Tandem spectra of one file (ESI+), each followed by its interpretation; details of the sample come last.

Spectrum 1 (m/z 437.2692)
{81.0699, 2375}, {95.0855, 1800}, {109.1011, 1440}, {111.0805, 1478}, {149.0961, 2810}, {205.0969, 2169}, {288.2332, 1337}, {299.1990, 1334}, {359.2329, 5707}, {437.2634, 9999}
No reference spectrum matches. No confident formula. Low-mass fragments fit 109.1011 C8H13+, 95.0855 C7H11+, 81.0699 C6H9+. It comes off at 4.6 min.

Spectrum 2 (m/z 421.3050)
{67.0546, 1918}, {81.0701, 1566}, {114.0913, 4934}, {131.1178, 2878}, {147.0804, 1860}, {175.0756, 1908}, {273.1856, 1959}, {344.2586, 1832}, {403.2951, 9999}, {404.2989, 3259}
C24H41N2O4+; most likely C24H40N2O4 as [M+H]+. No structure assigned. It comes off at 4.6 min.
Peak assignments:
- m/z 67.0546 C5H7+
- m/z 81.0701 C6H9+
- m/z 114.0913 C6H12NO+
- m/z 131.1178 C6H15N2O+
- m/z 147.0804 C10H11O+
- m/z 175.0756 C11H11O2+
- m/z 273.1856 C18H25O2+ (loss of C6H16N2O2)
- m/z 344.2586 C22H34NO2+ (loss of C2H7NO2)
- m/z 403.2951 C24H39N2O3+ (loss of H2O)

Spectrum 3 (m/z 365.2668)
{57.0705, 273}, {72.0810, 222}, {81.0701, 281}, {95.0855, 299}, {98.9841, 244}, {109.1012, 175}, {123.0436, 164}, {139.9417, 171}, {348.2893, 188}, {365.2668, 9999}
Tentative composition C22H37O4+. A better scan would help confirm this. It comes off at 4.6 min.
Peak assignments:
- m/z 57.0705 C4H9+
- m/z 81.0701 C6H9+
- m/z 95.0855 C7H11+
- m/z 109.1012 C8H13+
- m/z 123.0436 C7H7O2+
- m/z 365.2668 C22H37O4+ precursor

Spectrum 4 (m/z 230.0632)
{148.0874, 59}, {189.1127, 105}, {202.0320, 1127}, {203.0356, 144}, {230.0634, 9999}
C13H12NOS+; most likely C13H11NOS as [M+H]+. No structure assigned. It comes off at 4.6 min.
Structure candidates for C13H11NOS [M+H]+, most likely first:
- CCN1C(=O)c2cccc3c(S)ccc1c23 (in silico) (0.13)
- other (0.87)
Peak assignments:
- m/z 202.0320 C11H8NOS+ (loss of C2H4)
- m/z 230.0634 C13H12NOS+ precursor

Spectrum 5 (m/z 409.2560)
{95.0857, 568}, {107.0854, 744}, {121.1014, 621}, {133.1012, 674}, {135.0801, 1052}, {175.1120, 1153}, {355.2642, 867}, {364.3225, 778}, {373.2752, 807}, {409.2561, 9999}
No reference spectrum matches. No confident formula. Low-mass fragments fit 133.1012 C10H13+, 121.1014 C9H13+, 107.0854 C8H11+, 95.0857 C7H11+. It comes off at 4.6 min.

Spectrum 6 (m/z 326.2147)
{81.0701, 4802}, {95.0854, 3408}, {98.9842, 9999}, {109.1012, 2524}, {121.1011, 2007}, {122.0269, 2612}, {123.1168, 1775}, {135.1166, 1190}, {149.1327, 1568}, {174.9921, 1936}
The ion is C18H32NO2S+. Class: Prenol lipids. It comes off at 4.6 min.
Peak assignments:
- m/z 81.0701 C6H9+
- m/z 95.0854 C7H11+
- m/z 109.1012 C8H13+
- m/z 121.1011 C9H13+
- m/z 122.0269 C3H8NO2S+
- m/z 123.1168 C9H15+
- m/z 135.1166 C10H15+ (loss of C8H17NO2S)
- m/z 149.1327 C11H17+ (loss of C7H15NO2S)

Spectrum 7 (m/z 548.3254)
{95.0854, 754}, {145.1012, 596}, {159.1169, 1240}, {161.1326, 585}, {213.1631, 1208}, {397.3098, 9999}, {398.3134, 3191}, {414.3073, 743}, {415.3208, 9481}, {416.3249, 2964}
C27H50NO8S+; most likely C27H46O8S as [M+NH4]+. No structure assigned. It comes off at 4.6 min.

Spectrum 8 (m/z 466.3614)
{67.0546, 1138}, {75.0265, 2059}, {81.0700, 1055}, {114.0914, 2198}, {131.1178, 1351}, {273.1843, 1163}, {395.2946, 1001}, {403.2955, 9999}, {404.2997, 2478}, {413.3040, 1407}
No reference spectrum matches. No confident formula. Low-mass fragments fit 81.0700 C6H9+, 67.0546 C5H7+. It comes off at 4.6 min.

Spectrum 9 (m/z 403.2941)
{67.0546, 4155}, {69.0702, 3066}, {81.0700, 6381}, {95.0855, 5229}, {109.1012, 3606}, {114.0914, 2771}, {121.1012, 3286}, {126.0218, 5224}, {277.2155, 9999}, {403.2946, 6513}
Tentative composition C24H39N2O3+. Another ion of the same compound would help confirm this. It comes off at 4.6 min.
Peak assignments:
- m/z 67.0546 C5H7+
- m/z 69.0702 C5H9+
- m/z 81.0700 C6H9+
- m/z 95.0855 C7H11+
- m/z 109.1012 C8H13+
- m/z 114.0914 C6H12NO+
- m/z 121.1012 C9H13+
- m/z 277.2155 C18H29O2+ (loss of C6H10N2O)
- m/z 403.2946 C24H39N2O3+ precursor

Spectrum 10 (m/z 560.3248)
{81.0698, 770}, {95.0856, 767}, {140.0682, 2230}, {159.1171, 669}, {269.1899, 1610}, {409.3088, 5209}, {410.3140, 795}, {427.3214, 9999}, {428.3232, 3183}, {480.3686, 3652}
Tentative composition C28H50NO8S+. It comes off at 4.6 min.
Peak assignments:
- m/z 81.0698 C6H9+
- m/z 95.0856 C7H11+
- m/z 159.1171 C12H15+
- m/z 269.1899 C19H25O+
- m/z 427.3214 C25H47O3S+ (loss of C3H3NO5)
- m/z 480.3686 C28H50NO5+ (loss of SO3)

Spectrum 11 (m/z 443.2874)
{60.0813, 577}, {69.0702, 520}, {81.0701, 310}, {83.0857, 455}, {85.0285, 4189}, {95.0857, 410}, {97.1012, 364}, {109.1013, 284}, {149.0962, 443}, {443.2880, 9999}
C24H40N2NaO4+; most likely C24H40N2O4 as [M+Na]+. No structure assigned. Another ion of the same compound would help confirm this. It comes off at 4.6 min.
Peak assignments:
- m/z 60.0813 C3H10N+
- m/z 69.0702 C5H9+
- m/z 81.0701 C6H9+
- m/z 83.0857 C6H11+
- m/z 85.0285 C4H5O2+
- m/z 95.0857 C7H11+
- m/z 97.1012 C7H13+
- m/z 109.1013 C8H13+
- m/z 149.0962 C10H13O+
- m/z 443.2880 C24H40N2NaO4+ precursor

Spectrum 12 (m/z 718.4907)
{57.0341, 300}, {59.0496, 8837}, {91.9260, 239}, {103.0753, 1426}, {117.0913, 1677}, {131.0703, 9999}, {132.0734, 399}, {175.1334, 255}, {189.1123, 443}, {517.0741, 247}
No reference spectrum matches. Tentative formulas, best first: C41H68NO9+ 0.21. Low-mass fragments fit 59.0496 C3H7O+. It comes off at 4.6 min.

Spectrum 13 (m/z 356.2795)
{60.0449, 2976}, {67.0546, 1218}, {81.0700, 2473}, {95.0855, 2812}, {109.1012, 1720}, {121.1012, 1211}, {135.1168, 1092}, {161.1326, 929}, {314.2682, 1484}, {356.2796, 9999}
C20H38NO4+; most likely C20H37NO4 as [M+H]+. No structure assigned. It comes off at 4.6 min.
Peak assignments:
- m/z 60.0449 C2H6NO+
- m/z 67.0546 C5H7+
- m/z 81.0700 C6H9+
- m/z 95.0855 C7H11+
- m/z 109.1012 C8H13+
- m/z 121.1012 C9H13+
- m/z 135.1168 C10H15+
- m/z 161.1326 C12H17+ (loss of C8H21NO4)
- m/z 314.2682 C18H36NO3+ (loss of C2H2O)
- m/z 356.2796 C20H38NO4+ precursor

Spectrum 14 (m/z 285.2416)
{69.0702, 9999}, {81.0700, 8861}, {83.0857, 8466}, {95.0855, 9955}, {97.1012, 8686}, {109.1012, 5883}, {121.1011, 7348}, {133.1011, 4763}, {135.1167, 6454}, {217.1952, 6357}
The ion is C17H33O3+. Class: Fatty Acyls. It comes off at 4.6 min.
Peak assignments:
- m/z 69.0702 C5H9+
- m/z 81.0700 C6H9+
- m/z 83.0857 C6H11+
- m/z 95.0855 C7H11+ (loss of C10H22O3)
- m/z 97.1012 C7H13+ (loss of C10H20O3)
- m/z 109.1012 C8H13+ (loss of C9H20O3)
- m/z 121.1011 C9H13+ (loss of C8H20O3)
- m/z 133.1011 C10H13+ (loss of C7H20O3)
- m/z 135.1167 C10H15+ (loss of C7H18O3)
- m/z 217.1952 C16H25+ (loss of CH8O3)

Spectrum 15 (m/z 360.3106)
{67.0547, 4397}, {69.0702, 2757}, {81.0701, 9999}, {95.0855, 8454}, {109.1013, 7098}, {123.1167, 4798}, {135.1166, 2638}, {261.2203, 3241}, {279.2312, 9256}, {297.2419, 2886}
C20H42NO4+; most likely C20H38O4 as [M+NH4]+. No structure assigned. It comes off at 4.6 min.
Peak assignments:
- m/z 67.0547 C5H7+
- m/z 69.0702 C5H9+
- m/z 81.0701 C6H9+
- m/z 95.0855 C7H11+
- m/z 109.1013 C8H13+
- m/z 123.1167 C9H15+
- m/z 135.1166 C10H15+
- m/z 261.2203 C18H29O+ (loss of C2H13NO3)
- m/z 279.2312 C18H31O2+ (loss of C2H11NO2)
- m/z 297.2419 C18H33O3+ (loss of C2H9NO)

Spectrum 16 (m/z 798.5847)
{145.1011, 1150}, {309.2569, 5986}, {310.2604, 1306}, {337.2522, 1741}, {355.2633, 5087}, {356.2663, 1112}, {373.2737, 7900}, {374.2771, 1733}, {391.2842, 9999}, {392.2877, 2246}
[2M+NH4]+ of C24H38O4; probably 12-Ketolithocholic acid, CC(CCC(=O)O)C1CCC2C3CCC4CC(O)CCC4(C)C3CC(=O)C12C or a near isomer. Class: Steroids and steroid derivatives. Another ion of the same compound would help confirm this. It comes off at 4.7 min.
Peak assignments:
- m/z 145.1011 C11H13+
- m/z 309.2569 C23H33+
- m/z 337.2522 C24H33O+
- m/z 355.2633 C24H35O2+
- m/z 373.2737 C24H37O3+
- m/z 391.2842 C24H39O4+

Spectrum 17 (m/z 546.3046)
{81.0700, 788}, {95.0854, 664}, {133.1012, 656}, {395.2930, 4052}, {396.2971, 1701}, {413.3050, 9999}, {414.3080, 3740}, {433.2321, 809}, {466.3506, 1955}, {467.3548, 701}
Tentative composition C27H48NO8S+. A better scan would help confirm this. It comes off at 4.8 min.
Peak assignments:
- m/z 81.0700 C6H9+
- m/z 95.0854 C7H11+
- m/z 133.1012 C10H13+
- m/z 413.3050 C24H45O3S+ (loss of C3H3NO5)
- m/z 466.3506 C27H48NO5+ (loss of SO3)

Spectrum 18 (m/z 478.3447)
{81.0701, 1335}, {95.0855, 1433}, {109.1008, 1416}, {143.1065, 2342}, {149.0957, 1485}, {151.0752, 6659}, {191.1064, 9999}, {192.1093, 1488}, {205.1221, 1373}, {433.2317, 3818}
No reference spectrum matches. No confident formula. Low-mass fragments fit 109.1008 C8H13+, 95.0855 C7H11+, 81.0701 C6H9+. It comes off at 4.8 min.

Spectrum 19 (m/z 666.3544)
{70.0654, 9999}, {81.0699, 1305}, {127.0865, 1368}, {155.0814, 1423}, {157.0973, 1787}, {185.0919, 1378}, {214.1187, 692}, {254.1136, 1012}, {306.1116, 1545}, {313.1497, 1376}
Tentative composition C32H52N5O8S+. It comes off at 4.8 min.
Peak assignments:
- m/z 70.0654 C4H8N+
- m/z 81.0699 C6H9+
- m/z 127.0865 C6H11N2O+
- m/z 155.0814 C7H11N2O2+
- m/z 157.0973 C7H13N2O2+
- m/z 185.0919 C8H13N2O3+
- m/z 214.1187 C9H16N3O3+
- m/z 254.1136 C11H16N3O4+

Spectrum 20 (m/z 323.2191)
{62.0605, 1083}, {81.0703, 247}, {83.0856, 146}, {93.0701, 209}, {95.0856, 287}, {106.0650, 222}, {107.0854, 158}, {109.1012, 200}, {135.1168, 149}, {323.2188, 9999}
Tentative composition C19H31O4+. A better scan would help confirm this. It comes off at 4.8 min.
Peak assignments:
- m/z 81.0703 C6H9+
- m/z 83.0856 C6H11+
- m/z 93.0701 C7H9+
- m/z 95.0856 C7H11+
- m/z 107.0854 C8H11+
- m/z 109.1012 C8H13+
- m/z 135.1168 C10H15+ (loss of C9H16O4)
- m/z 323.2188 C19H31O4+ precursor

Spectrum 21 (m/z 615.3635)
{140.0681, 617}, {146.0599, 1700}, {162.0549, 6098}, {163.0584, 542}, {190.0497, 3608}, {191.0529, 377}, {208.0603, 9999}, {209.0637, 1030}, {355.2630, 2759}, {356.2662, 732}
Tentative composition C34H51N2O8+. Class: Steroids and steroid derivatives. It comes off at 4.8 min.
Peak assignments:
- m/z 146.0599 C9H8NO+
- m/z 162.0549 C9H8NO2+
- m/z 190.0497 C10H8NO3+
- m/z 208.0603 C10H10NO4+
- m/z 355.2630 C24H35O2+

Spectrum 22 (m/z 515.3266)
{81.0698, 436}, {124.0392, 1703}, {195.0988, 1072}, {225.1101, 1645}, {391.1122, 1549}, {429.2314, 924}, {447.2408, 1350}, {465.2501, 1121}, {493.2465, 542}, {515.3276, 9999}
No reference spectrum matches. No confident formula. Low-mass fragments fit 81.0698 C6H9+. It comes off at 4.8 min.

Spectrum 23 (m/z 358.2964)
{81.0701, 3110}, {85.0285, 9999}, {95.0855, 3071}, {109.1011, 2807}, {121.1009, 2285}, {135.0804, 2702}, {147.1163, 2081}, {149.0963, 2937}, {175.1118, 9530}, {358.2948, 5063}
C20H40NO4+; most likely C20H36O4 as [M+NH4]+. No structure assigned. A better scan would help confirm this. It comes off at 4.9 min.
Peak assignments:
- m/z 81.0701 C6H9+
- m/z 85.0285 C4H5O2+
- m/z 95.0855 C7H11+
- m/z 109.1011 C8H13+
- m/z 121.1009 C9H13+
- m/z 135.0804 C9H11O+
- m/z 147.1163 C11H15+
- m/z 149.0963 C10H13O+
- m/z 175.1118 C12H15O+ (loss of C8H25NO3)
- m/z 358.2948 C20H40NO4+ precursor

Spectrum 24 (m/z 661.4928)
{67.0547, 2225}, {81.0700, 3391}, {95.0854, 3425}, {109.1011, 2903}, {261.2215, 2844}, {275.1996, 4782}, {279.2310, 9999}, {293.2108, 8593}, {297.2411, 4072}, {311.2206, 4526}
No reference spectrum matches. No confident formula. Low-mass fragments fit 109.1011 C8H13+, 95.0854 C7H11+, 81.0700 C6H9+, 67.0547 C5H7+. It comes off at 4.9 min.

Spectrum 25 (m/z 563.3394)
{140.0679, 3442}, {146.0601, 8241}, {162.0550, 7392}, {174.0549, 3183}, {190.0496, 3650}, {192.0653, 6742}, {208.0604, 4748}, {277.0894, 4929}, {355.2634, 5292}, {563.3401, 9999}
The ion is C26H52NaO11+. Another ion of the same compound would help confirm this. Some main peaks are unassigned, so the spectrum may be mixed. It comes off at 4.9 min.

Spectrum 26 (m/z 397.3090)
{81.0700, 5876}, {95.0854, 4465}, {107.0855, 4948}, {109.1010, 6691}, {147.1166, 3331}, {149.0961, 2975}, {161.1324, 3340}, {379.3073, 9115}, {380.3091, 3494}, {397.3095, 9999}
The ion is C27H41O2+. It comes off at 4.9 min.
Peak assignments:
- m/z 81.0700 C6H9+
- m/z 95.0854 C7H11+
- m/z 107.0855 C8H11+
- m/z 109.1010 C8H13+
- m/z 147.1166 C11H15+
- m/z 149.0961 C10H13O+
- m/z 161.1324 C12H17+
- m/z 397.3095 C27H41O2+ precursor

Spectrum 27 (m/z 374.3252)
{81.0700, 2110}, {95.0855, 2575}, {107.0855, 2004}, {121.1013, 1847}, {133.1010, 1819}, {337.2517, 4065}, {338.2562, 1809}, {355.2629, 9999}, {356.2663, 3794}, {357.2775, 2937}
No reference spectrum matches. No confident formula. Low-mass fragments fit 133.1010 C10H13+, 121.1013 C9H13+, 107.0855 C8H11+, 95.0855 C7H11+, 81.0700 C6H9+. It comes off at 4.9 min.

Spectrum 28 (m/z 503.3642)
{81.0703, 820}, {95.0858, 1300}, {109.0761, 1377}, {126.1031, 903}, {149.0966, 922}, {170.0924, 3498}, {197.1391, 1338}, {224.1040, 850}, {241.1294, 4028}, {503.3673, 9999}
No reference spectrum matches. No confident formula. Low-mass fragments fit 149.0966 C10H13O+, 109.0761 C6H9N2+, 95.0858 C7H11+, 81.0703 C6H9+. It comes off at 4.9 min.

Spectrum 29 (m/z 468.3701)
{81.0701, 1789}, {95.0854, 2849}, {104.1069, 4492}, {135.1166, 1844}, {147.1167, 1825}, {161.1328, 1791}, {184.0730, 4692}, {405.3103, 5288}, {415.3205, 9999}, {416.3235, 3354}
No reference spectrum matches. No confident formula. Low-mass fragments fit 161.1328 C12H17+, 147.1167 C11H15+, 135.1166 C10H15+, 104.1069 C5H14NO+, 95.0854 C7H11+, 81.0701 C6H9+. Possible markers: 104.1069 (choline). It comes off at 4.9 min.

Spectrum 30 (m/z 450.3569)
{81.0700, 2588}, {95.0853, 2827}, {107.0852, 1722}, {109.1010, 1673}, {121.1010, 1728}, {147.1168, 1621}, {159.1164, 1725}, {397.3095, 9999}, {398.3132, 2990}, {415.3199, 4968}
C27H48NO4+; most likely C27H44O4 as [M+NH4]+. No structure assigned. Class: Steroids and steroid derivatives. It comes off at 4.9 min.
Structure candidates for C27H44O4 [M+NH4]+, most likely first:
- 3beta,7alpha-Dihydroxy-5-cholestenoate, CC(CCCC(C)C1CCC2C3C(O)C=C4CC(O)CCC4(C)C3CCC12C)C(=O)O (0.17)
- CC(CCCC(C)C1CCC2C3=CCC4CC(O)CCC4(C)C3CC(O)C21C)C(=O)O (in silico) (0.03)
- other (0.80)
Peak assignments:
- m/z 81.0700 C6H9+
- m/z 95.0853 C7H11+
- m/z 107.0852 C8H11+
- m/z 109.1010 C8H13+
- m/z 121.1010 C9H13+
- m/z 147.1168 C11H15+
- m/z 159.1164 C12H15+
- m/z 397.3095 C27H41O2+ (loss of 2 H2O + NH3)
- m/z 415.3199 C27H43O3+ (loss of H2O + NH3)

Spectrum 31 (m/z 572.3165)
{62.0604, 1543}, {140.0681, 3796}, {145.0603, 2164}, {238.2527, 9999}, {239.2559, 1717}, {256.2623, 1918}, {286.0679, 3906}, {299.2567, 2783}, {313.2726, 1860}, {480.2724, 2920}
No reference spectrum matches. No confident formula. Low-mass fragments fit 145.0603 C5H9N2O3+, 62.0604 C2H8NO+. It comes off at 4.9 min.

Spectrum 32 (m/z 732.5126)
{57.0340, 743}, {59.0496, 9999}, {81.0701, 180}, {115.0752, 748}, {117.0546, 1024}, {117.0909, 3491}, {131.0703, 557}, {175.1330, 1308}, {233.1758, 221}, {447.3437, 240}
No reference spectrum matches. Tentative formulas, best first: C39H75NO9P+ 0.13. Low-mass fragments fit 117.0546 C5H9O3+, 59.0496 C3H7O+, 57.0340 C3H5O+. It comes off at 4.9 min.

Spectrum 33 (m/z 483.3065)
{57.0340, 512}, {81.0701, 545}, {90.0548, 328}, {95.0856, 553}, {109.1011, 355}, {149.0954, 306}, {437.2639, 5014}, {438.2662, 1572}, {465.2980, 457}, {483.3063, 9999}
A weak lead: LPG O-17:1, C23H47O8P, [M+H]+. A better scan would help confirm this. It comes off at 4.9 min.
Peak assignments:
- m/z 57.0340 C3H5O+
- m/z 81.0701 C6H9+
- m/z 95.0856 C7H11+
- m/z 109.1011 C8H13+
- m/z 149.0954 C10H13O+
- m/z 437.2639 C21H42O7P+ (loss of C2H6O)
- m/z 465.2980 C23H46O7P+ (loss of H2O)
- m/z 483.3063 C23H48O8P+ precursor

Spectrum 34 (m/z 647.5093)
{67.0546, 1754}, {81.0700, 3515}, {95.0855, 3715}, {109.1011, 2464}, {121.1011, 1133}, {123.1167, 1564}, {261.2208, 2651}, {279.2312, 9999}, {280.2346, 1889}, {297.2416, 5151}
Tentative composition C36H71O9+. Another ion of the same compound would help confirm this. It comes off at 4.9 min.
Peak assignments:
- m/z 67.0546 C5H7+
- m/z 81.0700 C6H9+
- m/z 95.0855 C7H11+
- m/z 109.1011 C8H13+
- m/z 121.1011 C9H13+
- m/z 123.1167 C9H15+
- m/z 261.2208 C18H29O+
- m/z 279.2312 C18H31O2+
- m/z 297.2416 C18H33O3+

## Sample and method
Sample origin: Mus musculus
Instrument: Q Exactive
Preparation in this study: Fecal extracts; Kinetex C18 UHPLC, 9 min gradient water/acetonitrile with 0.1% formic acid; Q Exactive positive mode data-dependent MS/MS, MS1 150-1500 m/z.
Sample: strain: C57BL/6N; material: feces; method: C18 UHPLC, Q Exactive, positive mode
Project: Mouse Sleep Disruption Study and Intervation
Keywords: Sleep Disruption
